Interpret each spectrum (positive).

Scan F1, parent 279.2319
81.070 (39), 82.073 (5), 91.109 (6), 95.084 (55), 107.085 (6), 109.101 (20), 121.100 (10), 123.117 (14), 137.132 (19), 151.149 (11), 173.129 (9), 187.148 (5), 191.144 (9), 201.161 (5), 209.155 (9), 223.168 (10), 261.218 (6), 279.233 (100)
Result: Composition C18H31O2+; not identified further. A better scan would help confirm this. tR 6.0 min.
Peak formulas, by exact mass: 279.233 C18H31O2+ precursor | 223.168 C14H23O2+ loss of C4H8 | 151.149 C11H19+ | 137.132 C10H17+ | 123.117 C9H15+ | 121.100 C9H13+ | 109.101 C8H13+ | 107.085 C8H11+ | 81.070 C6H9+

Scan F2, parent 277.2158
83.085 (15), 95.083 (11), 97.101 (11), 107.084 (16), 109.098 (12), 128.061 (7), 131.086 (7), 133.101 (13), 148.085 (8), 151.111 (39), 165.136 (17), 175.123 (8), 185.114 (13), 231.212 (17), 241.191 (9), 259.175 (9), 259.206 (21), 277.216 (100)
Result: Composition C18H29O2+; not identified further. tR 6.2 min.

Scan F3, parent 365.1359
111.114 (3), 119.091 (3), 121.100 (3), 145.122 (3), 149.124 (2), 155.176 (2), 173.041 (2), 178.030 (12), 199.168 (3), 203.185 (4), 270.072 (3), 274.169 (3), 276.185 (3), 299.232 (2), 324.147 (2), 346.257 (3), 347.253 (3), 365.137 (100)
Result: Tentative composition C20H22NaO5+. Another ion of the same compound would help confirm this. tR 6.2 min.

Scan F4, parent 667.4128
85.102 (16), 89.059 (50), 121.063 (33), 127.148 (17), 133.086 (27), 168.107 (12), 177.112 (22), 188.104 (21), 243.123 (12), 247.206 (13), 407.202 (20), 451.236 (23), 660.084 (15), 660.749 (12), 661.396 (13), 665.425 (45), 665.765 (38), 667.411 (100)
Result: Low-mass fragments fit 133.086 C6H13O3+, 127.148 C9H19+, 89.059 C4H9O2+. Commonly read as 133.086 (polyethylene glycol unit), 89.059 (polyethylene glycol unit), though other structures fit. tR 6.2 min.

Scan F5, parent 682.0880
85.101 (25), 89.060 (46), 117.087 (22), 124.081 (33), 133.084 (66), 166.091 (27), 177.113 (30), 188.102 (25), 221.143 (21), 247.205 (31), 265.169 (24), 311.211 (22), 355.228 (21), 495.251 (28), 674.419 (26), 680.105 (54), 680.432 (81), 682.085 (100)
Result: Low-mass fragments fit 89.060 C4H9O2+, 85.101 C6H13+. Commonly read as 89.060 (polyethylene glycol unit), though other structures fit. tR 6.2 min.

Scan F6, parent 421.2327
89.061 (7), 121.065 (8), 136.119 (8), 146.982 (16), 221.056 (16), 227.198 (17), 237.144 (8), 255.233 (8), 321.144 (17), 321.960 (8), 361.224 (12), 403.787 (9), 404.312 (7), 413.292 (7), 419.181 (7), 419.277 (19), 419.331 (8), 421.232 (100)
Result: Tentative composition C18H39NaO7P+. tR 6.2 min.

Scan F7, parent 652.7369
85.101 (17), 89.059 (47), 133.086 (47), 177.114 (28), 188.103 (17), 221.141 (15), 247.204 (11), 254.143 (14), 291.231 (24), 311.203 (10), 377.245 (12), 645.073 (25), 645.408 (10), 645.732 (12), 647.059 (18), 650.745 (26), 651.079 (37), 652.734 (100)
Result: Low-mass fragments fit 133.086 C6H13O3+, 89.059 C4H9O2+, 85.101 C6H13+. Commonly read as 133.086 (polyethylene glycol unit), 89.059 (polyethylene glycol unit), though other structures fit. tR 6.2 min.

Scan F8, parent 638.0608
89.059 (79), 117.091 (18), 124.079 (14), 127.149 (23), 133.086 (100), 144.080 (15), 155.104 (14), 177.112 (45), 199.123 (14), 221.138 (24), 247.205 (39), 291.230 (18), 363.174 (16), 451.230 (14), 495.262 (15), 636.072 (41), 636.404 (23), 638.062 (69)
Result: Low-mass fragments fit 144.080 C10H10N+, 133.086 C6H13O3+, 117.091 C6H13O2+, 89.059 C4H9O2+. Commonly read as 133.086 (polyethylene glycol unit), 89.059 (polyethylene glycol unit), though other structures fit. tR 6.2 min.

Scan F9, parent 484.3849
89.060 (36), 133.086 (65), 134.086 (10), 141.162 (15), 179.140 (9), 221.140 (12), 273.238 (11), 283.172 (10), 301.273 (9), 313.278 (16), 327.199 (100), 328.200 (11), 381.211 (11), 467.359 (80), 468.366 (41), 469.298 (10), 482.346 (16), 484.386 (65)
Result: Ion C24H54NO8+, likely [M+NH4]+ of C24H50O8; structure open. tR 6.0 min.
Possible structures for C24H50O8 [M+NH4]+ (probability): 0.38 CCCCCCCCCCOCCOCCOCCOCCOCCOCCOCCO | 0.04 CCCCCCCCCCC(O)COCCOCCOCCOCCOCCOCCO | 0.03 CCCCCCC(CCC)OCCOCCOCCOCCOCCOCCOCCO | 0.55 not listed
Peak formulas, by exact mass: 484.386 C24H54NO8+ precursor | 467.359 C24H51O8+ loss of NH3 | 327.199 C14H31O8+ | 221.140 C13H19NO2+• | 133.086 C6H13O3+ | 89.060 C4H9O2+

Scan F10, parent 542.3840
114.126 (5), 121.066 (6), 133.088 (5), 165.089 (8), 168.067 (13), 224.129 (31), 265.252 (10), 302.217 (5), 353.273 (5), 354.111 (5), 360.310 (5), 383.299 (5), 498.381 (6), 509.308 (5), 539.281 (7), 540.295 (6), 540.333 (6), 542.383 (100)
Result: Tentative composition C33H52NO5+. A better scan would help confirm this. tR 6.1 min.

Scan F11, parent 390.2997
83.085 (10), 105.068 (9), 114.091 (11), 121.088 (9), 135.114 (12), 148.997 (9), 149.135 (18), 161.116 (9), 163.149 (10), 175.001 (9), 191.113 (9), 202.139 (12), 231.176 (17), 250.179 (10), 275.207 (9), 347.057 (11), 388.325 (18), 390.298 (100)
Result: Tentative composition C24H40NO3+. tR 6.1 min.

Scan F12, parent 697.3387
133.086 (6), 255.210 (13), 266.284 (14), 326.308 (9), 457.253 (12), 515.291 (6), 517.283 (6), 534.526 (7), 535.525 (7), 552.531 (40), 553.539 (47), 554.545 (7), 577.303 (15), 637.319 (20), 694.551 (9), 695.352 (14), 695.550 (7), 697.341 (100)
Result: Tentative composition C33H54NaO14+. A better scan would help confirm this. tR 6.1 min.

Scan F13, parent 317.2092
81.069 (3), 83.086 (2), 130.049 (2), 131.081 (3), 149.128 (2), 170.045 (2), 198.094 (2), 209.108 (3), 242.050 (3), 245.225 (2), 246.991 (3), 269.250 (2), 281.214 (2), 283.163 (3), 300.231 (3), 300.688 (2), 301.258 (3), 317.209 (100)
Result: Tentative composition C20H29O3+. A better scan would help confirm this. tR 6.1 min.

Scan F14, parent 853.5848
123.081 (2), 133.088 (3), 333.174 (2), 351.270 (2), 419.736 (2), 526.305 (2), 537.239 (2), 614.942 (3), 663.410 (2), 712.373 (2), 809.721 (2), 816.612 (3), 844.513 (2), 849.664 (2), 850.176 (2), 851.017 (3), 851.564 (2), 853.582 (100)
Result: Tentative composition C42H86NaO15+. Another ion of the same compound would help confirm this. tR 6.2 min.

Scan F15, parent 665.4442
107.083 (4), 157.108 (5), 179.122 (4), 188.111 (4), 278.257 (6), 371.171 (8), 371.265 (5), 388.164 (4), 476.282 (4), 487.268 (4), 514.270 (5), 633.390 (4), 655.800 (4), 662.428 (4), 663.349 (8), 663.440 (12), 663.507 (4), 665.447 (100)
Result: Tentative composition C32H66NaO12+. Another ion of the same compound would help confirm this. tR 6.0 min.

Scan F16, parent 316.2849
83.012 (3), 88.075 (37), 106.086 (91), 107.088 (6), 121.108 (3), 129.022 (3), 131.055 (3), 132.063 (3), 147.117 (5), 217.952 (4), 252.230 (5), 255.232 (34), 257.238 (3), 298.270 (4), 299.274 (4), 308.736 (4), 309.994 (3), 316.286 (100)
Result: Low-mass fragments fit 106.086 C4H12NO2+. tR 6.0 min.

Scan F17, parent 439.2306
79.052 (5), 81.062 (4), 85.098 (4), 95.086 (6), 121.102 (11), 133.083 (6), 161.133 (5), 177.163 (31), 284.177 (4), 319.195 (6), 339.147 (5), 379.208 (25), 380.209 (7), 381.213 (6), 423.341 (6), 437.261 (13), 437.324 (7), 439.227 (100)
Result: Tentative composition C21H36NaO8+. tR 6.0 min.

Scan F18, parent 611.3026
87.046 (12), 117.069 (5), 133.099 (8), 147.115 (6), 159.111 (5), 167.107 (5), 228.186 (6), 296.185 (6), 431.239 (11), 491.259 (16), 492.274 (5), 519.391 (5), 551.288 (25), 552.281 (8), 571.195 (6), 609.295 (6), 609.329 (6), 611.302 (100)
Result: Tentative composition C29H48NaO12+. A better scan would help confirm this. tR 6.0 min.

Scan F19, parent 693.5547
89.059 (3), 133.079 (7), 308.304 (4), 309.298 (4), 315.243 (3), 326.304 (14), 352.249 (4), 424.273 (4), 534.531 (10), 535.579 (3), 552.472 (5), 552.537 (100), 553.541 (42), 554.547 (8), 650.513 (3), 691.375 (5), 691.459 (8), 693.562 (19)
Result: Probably PE-Cer 35:0;O3, C37H77N2O7P, as [M+H]+. tR 6.1 min.
Peak formulas, by exact mass: 552.472 C30H67NO5P+ | 326.304 C20H40NO2+

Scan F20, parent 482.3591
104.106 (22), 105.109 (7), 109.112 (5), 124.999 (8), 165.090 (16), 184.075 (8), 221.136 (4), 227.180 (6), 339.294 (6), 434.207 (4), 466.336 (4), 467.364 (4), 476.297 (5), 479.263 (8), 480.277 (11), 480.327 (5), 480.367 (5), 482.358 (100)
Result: Composition C24H53NO6P+; not identified further. A better scan would help confirm this. tR 6.1 min.

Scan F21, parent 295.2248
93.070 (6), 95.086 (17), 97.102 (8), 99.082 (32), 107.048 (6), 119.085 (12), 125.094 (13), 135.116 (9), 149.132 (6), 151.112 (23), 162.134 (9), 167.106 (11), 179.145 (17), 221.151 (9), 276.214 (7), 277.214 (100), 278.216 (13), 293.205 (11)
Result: Losses from the precursor: H2O to 277.214. Low-mass fragments fit 149.132 C11H17+, 135.116 C10H15+, 119.085 C9H11+, 95.086 C7H11+, 93.070 C7H9+. tR 6.2 min.

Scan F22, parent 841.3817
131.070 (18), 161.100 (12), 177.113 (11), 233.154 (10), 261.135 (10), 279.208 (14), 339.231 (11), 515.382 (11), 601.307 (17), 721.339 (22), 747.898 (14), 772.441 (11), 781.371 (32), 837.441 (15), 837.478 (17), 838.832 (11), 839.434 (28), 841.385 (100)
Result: Tentative composition C41H54N8NaO10+. A better scan would help confirm this. tR 6.1 min.
Peak formulas, by exact mass: 841.385 C41H54N8NaO10+ precursor | 339.231 C23H31O2+ | 233.154 C15H21O2+ | 131.070 C6H11O3+

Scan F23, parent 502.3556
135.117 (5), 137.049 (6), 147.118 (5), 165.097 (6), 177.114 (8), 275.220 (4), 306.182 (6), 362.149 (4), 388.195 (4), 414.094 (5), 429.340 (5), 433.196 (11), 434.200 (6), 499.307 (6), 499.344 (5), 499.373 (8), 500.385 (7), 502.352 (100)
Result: Tentative composition C30H48NO5+. A better scan would help confirm this. tR 6.1 min.

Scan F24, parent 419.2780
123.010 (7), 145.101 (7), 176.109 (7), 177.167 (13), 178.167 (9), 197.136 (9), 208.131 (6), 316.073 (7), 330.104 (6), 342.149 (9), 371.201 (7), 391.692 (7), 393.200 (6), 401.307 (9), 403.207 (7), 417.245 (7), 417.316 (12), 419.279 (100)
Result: Tentative composition C25H39O5+. A better scan would help confirm this. tR 6.1 min.

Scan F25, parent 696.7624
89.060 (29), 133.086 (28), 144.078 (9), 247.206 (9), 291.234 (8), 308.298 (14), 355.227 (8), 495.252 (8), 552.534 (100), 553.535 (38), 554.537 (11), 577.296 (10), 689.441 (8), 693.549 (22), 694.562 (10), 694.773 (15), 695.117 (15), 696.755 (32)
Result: Low-mass fragments fit 133.086 C6H13O3+, 89.060 C4H9O2+. Commonly read as 133.086 (polyethylene glycol unit), 89.060 (polyethylene glycol unit), though other structures fit. tR 6.2 min.

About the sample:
Species: Homo sapiens
MS platform: maXis
Study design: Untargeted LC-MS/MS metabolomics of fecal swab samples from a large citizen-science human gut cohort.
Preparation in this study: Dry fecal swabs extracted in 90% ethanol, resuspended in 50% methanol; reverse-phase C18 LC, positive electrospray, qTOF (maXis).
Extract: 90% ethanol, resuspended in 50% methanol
Clinical group: unhealthy (not otherwise specified)
Material: feces
Data set: AmericanGut3K dataset
Accession: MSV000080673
